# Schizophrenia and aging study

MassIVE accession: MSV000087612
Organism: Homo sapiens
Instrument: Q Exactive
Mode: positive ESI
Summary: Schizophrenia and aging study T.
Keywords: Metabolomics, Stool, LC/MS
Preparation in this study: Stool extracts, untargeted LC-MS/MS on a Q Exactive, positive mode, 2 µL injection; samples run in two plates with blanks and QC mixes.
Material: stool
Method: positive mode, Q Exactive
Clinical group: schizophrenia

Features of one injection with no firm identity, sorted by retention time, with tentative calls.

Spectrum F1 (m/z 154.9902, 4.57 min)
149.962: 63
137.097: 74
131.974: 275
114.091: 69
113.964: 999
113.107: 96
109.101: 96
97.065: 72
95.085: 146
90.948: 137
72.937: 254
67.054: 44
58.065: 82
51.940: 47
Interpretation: Probably not a sample metabolite as such: iron adduct ion, FeC4H7N2O+. Confidence 0.96.

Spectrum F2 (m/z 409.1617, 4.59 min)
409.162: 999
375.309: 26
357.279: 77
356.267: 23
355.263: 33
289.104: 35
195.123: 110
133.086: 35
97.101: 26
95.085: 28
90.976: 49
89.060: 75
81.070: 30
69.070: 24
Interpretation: Best ion formula, uncertain: C22H26NaO6+. This scan alone may not settle the call. Confidence 0.79.
Annotated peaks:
- 409.162 C22H26NaO6+ precursor
- 289.104 C14H18NaO5+
- 195.123 C8H19O5+
- 97.101 C7H13+
- 95.085 C7H11+
- 81.070 C6H9+
- 69.070 C5H9+

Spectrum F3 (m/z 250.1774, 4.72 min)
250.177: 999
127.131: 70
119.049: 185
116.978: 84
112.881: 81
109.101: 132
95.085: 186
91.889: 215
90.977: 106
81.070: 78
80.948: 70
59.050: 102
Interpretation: Ion formula C13H25NNaO2+; adduct and structure open. This ion alone may not settle the call.
